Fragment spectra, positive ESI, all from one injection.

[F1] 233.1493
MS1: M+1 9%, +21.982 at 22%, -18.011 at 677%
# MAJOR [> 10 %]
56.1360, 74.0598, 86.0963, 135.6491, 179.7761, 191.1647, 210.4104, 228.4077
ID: Ion C10H21N2O4+, likely [M+H]+ of C10H20N2O4; structure open. Likely class: Carboxylic acids and derivatives. (p = 0.72). Observed at 1037 s. Collision energy 50.
Fragment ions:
  m/z 74.0598 C3H8NO+ (loss of C7H13NO3)
  m/z 86.0963 C5H12N+ (loss of C5H9NO4)

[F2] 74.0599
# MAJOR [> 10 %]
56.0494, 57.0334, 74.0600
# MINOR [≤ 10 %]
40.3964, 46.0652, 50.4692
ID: Ion C3H8NO+, likely [M+H]+ of C3H7NO; structure open. (p = 0.89). Observed at 1039 s. Collision energy 50.
Fragment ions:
  m/z 46.0652 C2H8N+ (loss of CO)
  m/z 56.0494 C3H6N+ (loss of H2O)
  m/z 57.0334 C3H5O+ (loss of NH3)
  m/z 74.0600 C3H8NO+ precursor
Candidates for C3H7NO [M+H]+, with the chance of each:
  Aminoacetone, CC(=O)CN: 39%
  Propanamide, CCC(N)=O: 9%
  2-aminoprop-2-en-1-ol, C=C(N)CO: 3%
  something else: 49%

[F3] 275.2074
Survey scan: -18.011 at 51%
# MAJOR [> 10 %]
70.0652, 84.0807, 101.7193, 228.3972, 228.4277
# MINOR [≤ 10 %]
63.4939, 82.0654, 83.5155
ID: Tentative composition C12H27N4O3+. Likely class: Carboxylic acids and derivatives. (p = 0.83). Observed at 1038 s. Collision energy 50.
Fragment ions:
  m/z 70.0652 C4H8N+
  m/z 82.0654 C5H8N+ (loss of C7H19N3O3)
  m/z 84.0807 C5H10N+ (loss of C7H17N3O3)

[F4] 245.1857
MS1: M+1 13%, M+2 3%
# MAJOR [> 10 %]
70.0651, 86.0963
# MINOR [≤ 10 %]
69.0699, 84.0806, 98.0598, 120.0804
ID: Tentatively H-Leu-Ile-OH, CCC(C)C(NC(=O)C(N)CC(C)C)C(=O)O or a related isomer (C12H24N2O3, [M+H]+). Likely class: Carboxylic acids and derivatives. (p = 0.57). Observed at 1039 s. Collision energy 50.
Fragment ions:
  m/z 69.0699 C5H9+ (loss of C7H16N2O3)
  m/z 70.0651 C4H8N+ (loss of C8H17NO3)
  m/z 84.0806 C5H10N+ (loss of C7H15NO3)
  m/z 86.0963 C5H12N+ (loss of C7H13NO3)
  m/z 98.0598 C5H8NO+ (loss of C7H17NO2)
  m/z 120.0804 C8H10N+ (loss of C4H15NO3)

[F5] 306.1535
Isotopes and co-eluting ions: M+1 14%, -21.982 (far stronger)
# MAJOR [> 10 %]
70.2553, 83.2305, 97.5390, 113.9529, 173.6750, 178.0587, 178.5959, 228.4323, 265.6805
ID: Composition C12H21N5NaO3+; not identified further. Another ion of the same compound would help confirm this. Some main peaks are unassigned, so the spectrum may be mixed. Observed at 1038 s. Collision energy 50.

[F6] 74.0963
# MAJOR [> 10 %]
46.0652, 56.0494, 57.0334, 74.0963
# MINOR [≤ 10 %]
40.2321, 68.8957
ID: Tentative composition C4H12N+. The spectrum may be mixed. Observed at 1038 s. Collision energy 50.

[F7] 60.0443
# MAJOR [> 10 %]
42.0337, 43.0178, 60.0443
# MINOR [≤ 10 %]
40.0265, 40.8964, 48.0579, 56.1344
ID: Composition C2H6NO+; not identified further. Possibly formed in the source. (p = 1.00). Observed at 1038 s. Collision energy 50.
Fragment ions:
  m/z 42.0337 C2H4N+ (loss of H2O)
  m/z 43.0178 C2H3O+ (loss of NH3)
  m/z 60.0443 C2H6NO+ precursor

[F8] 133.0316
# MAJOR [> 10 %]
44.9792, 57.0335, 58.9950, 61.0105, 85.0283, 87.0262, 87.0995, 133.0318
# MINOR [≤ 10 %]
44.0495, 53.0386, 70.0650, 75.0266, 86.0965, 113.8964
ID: Ion C5H9O2S+, likely [M+H]+ of C5H8O2S; structure open. (p = 0.72) The spectrum may be mixed. Observed at 1040 s. Collision energy 50.
Fragment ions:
  m/z 44.9792 CHS+ (loss of C4H8O2)
  m/z 53.0386 C4H5+ (loss of CH4O2S)
  m/z 57.0335 C3H5O+ (loss of C2H4OS)
  m/z 58.9950 C2H3S+ (loss of C3H6O2)
  m/z 61.0105 C2H5S+ (loss of C3H4O2)
  m/z 75.0266 C3H7S+ (loss of C2H2O2)
  m/z 85.0283 C4H5O2+ (loss of CH4S)
  m/z 87.0262 C4H7S+ (loss of CH2O2)
  m/z 133.0318 C5H9O2S+ precursor
Candidates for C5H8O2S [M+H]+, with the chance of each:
  3-methylsulfanyloxolan-2-one, CSC1CCOC1=O: 19%
  something else: 81%

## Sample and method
Source: Escherichia coli
MS platform: Thermo Orbitrap Exploris 240
Time: 2 h
Material: culture supernatant
Dose: 4x MIC
Strain: clinical isolate
Data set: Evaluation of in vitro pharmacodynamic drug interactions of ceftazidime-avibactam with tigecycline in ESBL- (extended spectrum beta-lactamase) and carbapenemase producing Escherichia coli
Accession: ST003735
